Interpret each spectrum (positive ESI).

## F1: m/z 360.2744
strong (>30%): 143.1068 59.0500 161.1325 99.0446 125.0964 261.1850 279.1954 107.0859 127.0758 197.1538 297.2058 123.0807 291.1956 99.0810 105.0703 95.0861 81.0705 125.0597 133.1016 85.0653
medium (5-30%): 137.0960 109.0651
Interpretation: Main product ions: 161.1325 C12H17+, 143.1068 C8H15O2+, 99.0446 C5H7O2+, 59.0500 C3H7O+. C19H38NO5+; most likely C19H34O5 as [M+NH4]+. No structure assigned. Observed at 3.1 min.

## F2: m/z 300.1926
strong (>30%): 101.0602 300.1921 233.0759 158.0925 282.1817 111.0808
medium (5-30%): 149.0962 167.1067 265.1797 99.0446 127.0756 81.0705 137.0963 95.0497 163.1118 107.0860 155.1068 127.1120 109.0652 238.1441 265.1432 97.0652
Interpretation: Mass differences fit H2O to 282.1817. Ion formula C14H26N3O4+; adduct and structure open. A better scan would help confirm this. Observed at 3.2 min.

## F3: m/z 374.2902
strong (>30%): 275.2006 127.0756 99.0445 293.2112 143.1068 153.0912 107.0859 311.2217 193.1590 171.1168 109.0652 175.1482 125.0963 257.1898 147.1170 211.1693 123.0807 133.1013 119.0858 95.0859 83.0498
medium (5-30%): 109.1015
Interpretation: Ion formula probably C20H40NO5+. A better scan would help confirm this. Observed at 3.2 min.

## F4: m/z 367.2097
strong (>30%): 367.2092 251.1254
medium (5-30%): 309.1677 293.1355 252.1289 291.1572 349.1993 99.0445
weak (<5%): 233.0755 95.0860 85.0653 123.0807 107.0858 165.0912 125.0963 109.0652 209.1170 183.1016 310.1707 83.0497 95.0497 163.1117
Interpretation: Likely magnesium adduct ion: MgC16H36O5Cl+. Observed at 3.2 min.

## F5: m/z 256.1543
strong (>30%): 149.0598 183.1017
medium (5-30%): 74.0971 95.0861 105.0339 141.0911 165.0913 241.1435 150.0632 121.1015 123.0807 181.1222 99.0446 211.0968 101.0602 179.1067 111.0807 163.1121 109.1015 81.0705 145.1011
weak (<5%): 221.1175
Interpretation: Mass differences fit C3H9NO2 to 165.0913. Ion formula C13H22NO4+; adduct and structure open. Class: Benzene and substituted derivatives. Observed at 3.2 min.

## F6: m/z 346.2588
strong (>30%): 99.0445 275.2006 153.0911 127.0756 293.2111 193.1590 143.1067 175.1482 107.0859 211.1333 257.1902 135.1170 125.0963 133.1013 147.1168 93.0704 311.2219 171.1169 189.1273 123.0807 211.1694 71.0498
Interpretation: Mass differences fit H2O + NH3 to 311.2219. C18H36NO5+; most likely C18H32O5 as [M+NH4]+. No structure assigned. Observed at 3.2 min.

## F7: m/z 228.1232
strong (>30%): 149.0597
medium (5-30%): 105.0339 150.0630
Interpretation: Peaks explained: 149.0597 C9H9O2+, 105.0339 C7H5O+. Likely 2-(2-Hydroxyethoxy)ethyl benzoate, O=C(OCCOCCO)c1ccccc1 (C11H14O4, [M+NH4]+). Class: Benzene and substituted derivatives. Observed at 3.2 min.
Chance of each structure for C11H14O4 [M+NH4]+: 2-(2-Hydroxyethoxy)ethyl benzoate, O=C(OCCOCCO)c1ccccc1 0.82 | not listed 0.18

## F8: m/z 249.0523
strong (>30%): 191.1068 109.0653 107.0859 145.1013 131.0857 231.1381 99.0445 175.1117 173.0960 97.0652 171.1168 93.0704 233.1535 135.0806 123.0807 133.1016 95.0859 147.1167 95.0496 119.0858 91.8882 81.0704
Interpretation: Ion formula probably C14H10NaO3+. A better scan would help confirm this. Some main peaks are unassigned, so the spectrum may be mixed. Observed at 3.2 min.

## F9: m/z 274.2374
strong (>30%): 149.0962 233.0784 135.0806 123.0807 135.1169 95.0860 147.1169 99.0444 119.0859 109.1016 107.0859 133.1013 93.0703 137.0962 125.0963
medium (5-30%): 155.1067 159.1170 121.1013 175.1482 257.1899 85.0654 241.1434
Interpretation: Small ions: 85.0654 C5H9O+. Observed at 3.2 min.

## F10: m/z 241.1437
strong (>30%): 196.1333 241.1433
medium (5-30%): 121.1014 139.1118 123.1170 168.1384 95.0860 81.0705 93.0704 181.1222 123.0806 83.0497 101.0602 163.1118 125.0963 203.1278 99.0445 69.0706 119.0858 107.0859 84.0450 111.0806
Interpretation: Mass differences fit C2H4O2 to 181.1222, C6H10O4 to 95.0860. Ion formula probably C13H21O4+. Observed at 3.2 min.
Chance of each structure for C13H20O4 [M+H]+: bis(prop-2-enyl) heptanedioate, C=CCOC(=O)CCCCCC(=O)OCC=C 0.04 | C#CCOC(=O)CCCCCCCCC(=O)O (in silico) 0.03 | 9-acetyloxynona-2,7-dienyl acetate, CC(=O)OCC=CCCCC=CCOC(C)=O 0.03 | not listed 0.90

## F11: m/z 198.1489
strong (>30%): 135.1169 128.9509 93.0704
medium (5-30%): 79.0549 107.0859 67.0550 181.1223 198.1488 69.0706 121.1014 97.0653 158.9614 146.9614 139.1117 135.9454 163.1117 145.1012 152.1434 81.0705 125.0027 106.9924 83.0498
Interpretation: Mass differences fit NH3 to 181.1223, H2O + NH3 to 163.1117, CH2O2 to 152.1434, C3H9NO2 to 107.0859. Ion formula probably C11H20NO2+. Observed at 3.2 min.

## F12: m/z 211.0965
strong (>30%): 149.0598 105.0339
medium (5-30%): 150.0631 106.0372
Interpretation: Assigned ions: 149.0598 C9H9O2+, 105.0339 C7H5O+. Likely 2-(2-Hydroxyethoxy)ethyl benzoate, O=C(OCCOCCO)c1ccccc1 (C11H14O4, [M+H]+). Class: Benzene and substituted derivatives. Observed at 3.2 min.
Chance of each structure for C11H14O4 [M+H]+: 2-(2-Hydroxyethoxy)ethyl benzoate, O=C(OCCOCCO)c1ccccc1 0.76 | not listed 0.24

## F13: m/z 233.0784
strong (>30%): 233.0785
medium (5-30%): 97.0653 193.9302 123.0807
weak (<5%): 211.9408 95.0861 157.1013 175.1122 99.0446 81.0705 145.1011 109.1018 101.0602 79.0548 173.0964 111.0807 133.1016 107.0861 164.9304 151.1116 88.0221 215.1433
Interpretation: C11H14NaO4+; most likely C11H14O4 as [M+Na]+. No structure assigned. A better scan would help confirm this. Observed at 3.2 min.

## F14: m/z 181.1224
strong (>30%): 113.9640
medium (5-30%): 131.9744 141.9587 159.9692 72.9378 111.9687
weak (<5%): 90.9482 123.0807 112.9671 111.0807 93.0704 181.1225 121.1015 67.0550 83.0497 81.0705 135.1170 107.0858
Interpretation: Ion formula probably C11H17O2+. This ion alone may not settle the call. Some main peaks are unassigned, so the spectrum may be mixed. Observed at 3.2 min.

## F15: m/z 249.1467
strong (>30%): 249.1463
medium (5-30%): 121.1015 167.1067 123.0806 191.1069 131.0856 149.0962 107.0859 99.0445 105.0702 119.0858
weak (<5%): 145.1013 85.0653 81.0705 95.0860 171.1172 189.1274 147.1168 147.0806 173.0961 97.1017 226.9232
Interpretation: Ion formula probably C13H22NaO3+. This ion alone may not settle the call. Observed at 3.3 min.

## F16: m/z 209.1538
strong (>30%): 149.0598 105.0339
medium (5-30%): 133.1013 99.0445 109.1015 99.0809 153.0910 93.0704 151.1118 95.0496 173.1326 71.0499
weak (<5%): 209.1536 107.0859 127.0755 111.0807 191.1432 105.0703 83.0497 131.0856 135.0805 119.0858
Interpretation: C13H21O2+; most likely C13H20O2 as [M+H]+. No structure assigned. Some main peaks are unassigned, so the spectrum may be mixed. Observed at 3.3 min.

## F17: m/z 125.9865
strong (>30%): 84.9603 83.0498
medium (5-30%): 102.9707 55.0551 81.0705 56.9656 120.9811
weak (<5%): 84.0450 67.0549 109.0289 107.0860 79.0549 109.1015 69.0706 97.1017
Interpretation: Likely inorganic or metal-containing ion. A better scan would help confirm this. Observed at 3.3 min.

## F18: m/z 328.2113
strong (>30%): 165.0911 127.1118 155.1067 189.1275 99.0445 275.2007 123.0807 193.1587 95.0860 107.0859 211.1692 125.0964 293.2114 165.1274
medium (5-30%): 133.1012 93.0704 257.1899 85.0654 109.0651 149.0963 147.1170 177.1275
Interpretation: Ion formula probably C17H30NO5+. A better scan would help confirm this. Observed at 3.3 min.

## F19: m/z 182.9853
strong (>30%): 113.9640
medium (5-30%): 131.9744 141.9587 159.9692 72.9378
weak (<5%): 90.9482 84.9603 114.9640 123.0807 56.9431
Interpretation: Likely inorganic or metal-containing ion. Observed at 3.3 min.

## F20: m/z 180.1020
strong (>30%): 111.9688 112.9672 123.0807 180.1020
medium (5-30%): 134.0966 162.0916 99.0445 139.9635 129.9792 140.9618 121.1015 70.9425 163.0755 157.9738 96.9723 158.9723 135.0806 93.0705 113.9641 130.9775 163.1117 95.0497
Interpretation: Mass differences fit NH3 to 163.0755, H2O to 162.0916, CH2O2 to 134.0966. Ion formula probably C10H14NO2+. Some main peaks are unassigned, so the spectrum may be mixed. Observed at 3.3 min.

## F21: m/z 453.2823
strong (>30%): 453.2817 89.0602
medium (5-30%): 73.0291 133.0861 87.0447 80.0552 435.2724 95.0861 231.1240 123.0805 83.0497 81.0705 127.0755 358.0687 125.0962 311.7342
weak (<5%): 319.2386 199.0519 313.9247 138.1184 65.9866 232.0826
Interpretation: Mass differences fit H2O to 435.2724. Small ions: 133.0861 C6H13O3+, 123.0805 C8H11O+, 95.0861 C7H11+, 89.0602 C4H9O2+, 87.0447 C4H7O2+. Possible markers: 133.0861 (polyethylene glycol unit), 89.0602 (polyethylene glycol unit). Observed at 3.3 min.

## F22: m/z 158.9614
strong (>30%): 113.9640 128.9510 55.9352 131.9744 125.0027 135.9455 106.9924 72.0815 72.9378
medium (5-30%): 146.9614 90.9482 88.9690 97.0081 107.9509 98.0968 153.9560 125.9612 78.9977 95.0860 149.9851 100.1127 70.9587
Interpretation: Likely inorganic or metal-containing ion. Observed at 3.3 min.

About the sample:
Organism or sample type: Homo sapiens
Acquired on: Q Exactive
Study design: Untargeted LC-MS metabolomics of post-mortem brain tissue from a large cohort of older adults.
Sample metadata: material: brain tissue
Study: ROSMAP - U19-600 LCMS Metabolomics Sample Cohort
